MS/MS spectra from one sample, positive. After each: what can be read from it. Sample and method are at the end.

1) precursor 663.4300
<59.050, 5.0> [C3H7O+] <67.011, 5.4> <74.888, 5.0> <77.872, 4.8> <86.097, 21.6> [C5H12N+] <89.922, 6.0> <104.107, 100.0> [C5H14NO+] <129.138, 5.8> [C7H17N2+] <139.130, 5.8> <140.026, 6.2> <146.865, 6.7> <181.831, 6.3> <279.913, 6.4> <281.212, 6.0> <318.116, 6.5> <337.275, 11.2> <487.280, 29.8> <546.354, 22.2> <610.844, 6.1> <652.390, 7.4>.
ID: Ion formula probably C31H65N2NaO9P+. Another ion of the same compound would help confirm this. Observed at 6.9 min.

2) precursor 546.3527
<86.097, 16.0> [C5H12N+] <104.107, 100.0> [C5H14NO+] <105.110, 2.2> <146.982, 17.5> [C2H5NaO4P+] <341.306, 6.4> [C21H41O3+] <487.280, 31.1> [C23H45NaO7P+ loss of C3H9N] <488.285, 3.4> <546.354, 7.3> [C26H54NNaO7P+ precursor].
ID: Ion C26H54NNaO7P+, likely [M+Na]+ of C26H54NO7P; structure open. Observed at 6.9 min.

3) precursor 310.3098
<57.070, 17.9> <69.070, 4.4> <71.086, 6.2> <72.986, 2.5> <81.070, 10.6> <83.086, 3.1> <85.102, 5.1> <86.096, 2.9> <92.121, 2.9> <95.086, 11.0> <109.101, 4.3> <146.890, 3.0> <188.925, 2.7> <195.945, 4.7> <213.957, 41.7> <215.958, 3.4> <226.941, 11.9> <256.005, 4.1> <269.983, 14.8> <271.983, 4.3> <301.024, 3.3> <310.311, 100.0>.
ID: Ion formula probably C20H40NO+. This scan alone may not settle the call. Observed at 6.8 min.

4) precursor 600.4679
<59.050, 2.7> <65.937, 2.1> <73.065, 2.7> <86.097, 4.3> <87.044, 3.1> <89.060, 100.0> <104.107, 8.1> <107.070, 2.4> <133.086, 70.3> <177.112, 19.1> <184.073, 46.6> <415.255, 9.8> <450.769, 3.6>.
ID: Low-mass fragments fit 133.086 C6H13O3+, 104.107 C5H14NO+, 89.060 C4H9O2+. Observed at 6.9 min.

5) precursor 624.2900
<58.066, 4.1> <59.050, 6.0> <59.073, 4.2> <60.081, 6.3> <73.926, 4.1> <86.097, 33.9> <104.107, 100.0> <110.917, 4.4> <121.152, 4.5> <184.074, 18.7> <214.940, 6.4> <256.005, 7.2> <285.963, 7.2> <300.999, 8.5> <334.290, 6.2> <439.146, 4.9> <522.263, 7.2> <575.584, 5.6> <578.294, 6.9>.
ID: Low-mass fragments fit 104.107 C5H14NO+, 86.097 C5H12N+, 60.081 C3H10N+, 59.050 C3H7O+. Observed at 6.9 min.

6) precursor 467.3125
<155.010, 0.5> <193.120, 0.7> <194.128, 1.8> <294.316, 2.6> <295.319, 0.5> <313.273, 1.6> [C19H37O3+] <317.245, 18.3> [C19H34NaO2+] <317.283, 0.6> <318.248, 5.9> <467.313, 100.0> [C28H44NaO4+ precursor].
ID: Ion formula probably C28H44NaO4+. This scan alone may not settle the call. Observed at 6.9 min.

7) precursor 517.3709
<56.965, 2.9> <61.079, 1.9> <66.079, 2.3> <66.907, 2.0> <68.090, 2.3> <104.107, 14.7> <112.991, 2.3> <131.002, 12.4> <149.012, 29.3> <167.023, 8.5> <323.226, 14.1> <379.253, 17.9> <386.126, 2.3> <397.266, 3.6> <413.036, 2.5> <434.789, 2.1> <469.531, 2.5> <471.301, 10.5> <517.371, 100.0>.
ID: Ion formula C26H54NaO8+; adduct and structure open. Another ion of the same compound would help confirm this. Observed at 7.0 min.

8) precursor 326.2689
<55.055, 4.4> [C4H7+] <57.070, 3.6> <67.055, 5.4> [C5H7+] <69.070, 17.1> [C5H9+] <76.040, 100.0> [C2H6NO2+] <81.070, 18.8> [C6H9+] <83.086, 13.0> [C6H11+] <93.070, 5.5> [C7H9+] <95.086, 24.9> [C7H11+] <95.091, 3.3> <97.101, 14.6> [C7H13+] <107.086, 4.1> [C8H11+] <109.076, 3.0> <109.101, 5.5> [C8H13+] <111.117, 5.3> [C8H15+] <121.101, 16.1> [C9H13+] <135.117, 13.7> [C10H15+] <149.133, 13.1> [C11H17+] <163.148, 3.9> <233.227, 13.9> [C17H29+ loss of C2H7NO3] <251.236, 4.9> [C17H31O+ loss of C2H5NO2] <326.268, 30.1> [C19H36NO3+ precursor].
ID: Probably FA 17:1 amide of glycine, C19H35NO3, as [M+H]+. Observed at 6.8 min.

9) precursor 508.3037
<57.070, 3.3> <70.029, 2.8> <71.086, 3.5> <81.070, 2.7> <83.086, 2.5> <86.096, 3.4> <88.039, 100.0> [C3H6NO2+] <95.086, 3.2> <97.101, 3.5> <98.984, 4.0> <104.107, 15.7> [C5H14NO+] <109.101, 2.0> <155.010, 33.1> [C3H8O5P+] <184.074, 3.0> <267.268, 2.3> <367.321, 4.5> [C23H43O3+] <421.273, 4.2> [C21H42O6P+ loss of C3H5NO2].
ID: Ion formula probably C24H47NO8P+. Observed at 6.9 min.

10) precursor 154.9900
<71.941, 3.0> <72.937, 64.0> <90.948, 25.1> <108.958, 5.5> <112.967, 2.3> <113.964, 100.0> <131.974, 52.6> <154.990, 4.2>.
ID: Likely inorganic or metal-containing ion. Observed at 7.0 min.

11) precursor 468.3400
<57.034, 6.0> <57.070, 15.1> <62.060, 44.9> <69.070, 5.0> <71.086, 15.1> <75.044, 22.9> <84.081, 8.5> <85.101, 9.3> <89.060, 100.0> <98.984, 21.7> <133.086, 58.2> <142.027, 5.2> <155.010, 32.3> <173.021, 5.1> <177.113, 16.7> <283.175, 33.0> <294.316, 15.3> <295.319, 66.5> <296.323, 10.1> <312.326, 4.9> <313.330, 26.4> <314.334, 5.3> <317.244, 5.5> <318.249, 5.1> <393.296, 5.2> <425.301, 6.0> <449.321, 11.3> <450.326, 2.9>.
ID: Low-mass fragments fit 133.086 C6H13O3+, 89.060 C4H9O2+, 85.101 C6H13+, 84.081 C5H10N+, 75.044 C3H7O2+, 71.086 C5H11+, 62.060 C2H8NO+, 57.070 C4H9+, 57.034 C3H5O+. Observed at 6.9 min.

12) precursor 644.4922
<59.050, 17.3> [C3H7O+] <86.096, 3.8> <87.044, 5.9> [C4H7O2+] <89.060, 100.0> [C4H9O2+] <104.107, 5.4> <133.086, 59.6> [C6H13O3+] <141.933, 2.9> <177.112, 16.5> [C8H17O4+] <200.016, 3.2> <219.843, 3.8> <337.266, 3.4> <390.707, 3.5> <459.281, 4.9> [C20H43O11+].
ID: Ion C32H70NO11+, likely [M+NH4]+ of C32H66O11; structure open. Observed at 6.9 min.
Candidates for C32H66O11 [M+NH4]+, with the chance of each: CCCCCCCCCCCCOCCOCCOCCOCCOCCOCCOCCOCCOCCOCCO (0.37); CC(C)CC(C)CC(CC(C)C)OCCOCCOCCOCCOCCOCCOCCOCCOCCOCCO (0.06); CCCCCCCCCCC(C)OCCOCCOCCOCCOCCOCCOCCOCCOCCOCCO (in silico) (0.04); other (0.53)

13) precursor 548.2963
<57.070, 3.4> <71.086, 4.2> [C5H11+] <85.101, 4.0> [C6H13+] <86.097, 18.5> [C5H12N+] <104.107, 100.0> [C5H14NO+] <105.110, 25.6> <120.966, 8.3> <146.982, 17.1> [C2H5NaO4P+] <147.985, 3.4> <184.073, 9.6> <195.003, 4.0> <207.999, 10.6> [C3H8NNaO6P+] <341.305, 15.0> [C21H41O3+] <342.309, 6.4> <443.253, 6.5> [C21H41NaO6P+] <461.265, 15.2> <488.283, 25.9> <489.286, 9.3> <548.296, 4.6> [C24H48NNaO9P+ precursor].
ID: A weak lead: LPS 18:0, C24H48NO9P, [M+Na]+. Observed at 6.9 min.

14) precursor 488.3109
<120.966, 8.5> <145.998, 6.6> [C2H6NNaO3P+] <176.992, 44.2> [C3H7NaO5P+] <195.004, 3.1> <365.302, 2.2> <427.258, 9.5> [C21H41NaO5P+ loss of C2H7NO] <445.270, 100.0> [C21H43NaO6P+ loss of C2H5N] <446.271, 6.8> <488.312, 13.1> [C23H48NNaO6P+ precursor].
ID: Probably LPE O-18:1, C23H48NO6P, as [M+Na]+. Observed at 7.0 min.

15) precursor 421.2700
<57.070, 16.5> [C4H9+] <69.070, 6.2> [C5H9+] <71.086, 18.8> [C5H11+] <81.070, 14.6> [C6H9+] <83.085, 5.7> [C6H11+] <85.101, 12.7> [C6H13+] <95.086, 17.9> [C7H11+] <97.101, 4.8> [C7H13+] <98.984, 32.6> [H4O4P+] <109.101, 5.1> [C8H13+] <123.117, 3.5> <155.011, 100.0> [C3H8O5P+] <162.038, 3.1> <162.141, 3.3> <233.136, 3.2> <321.210, 6.2> <339.222, 21.7> <357.207, 4.9> <357.234, 4.5>.
ID: Ion formula probably C21H42O6P+. Observed at 6.9 min.
Candidates for C21H41O6P [M+H]+, with the chance of each: CPA(18:0/0:0), CCCCCCCCCCCCCCCCCC(=O)OCC1COP(=O)(O)O1 (0.41); other (0.59)

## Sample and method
Organism or sample type: Mus musculus
Acquired on: Q Exactive
Material: caecum
Method: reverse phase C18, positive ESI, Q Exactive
Extract: methanol-water (1:1)
Title: ABX 3D Mouse Plates 1-16
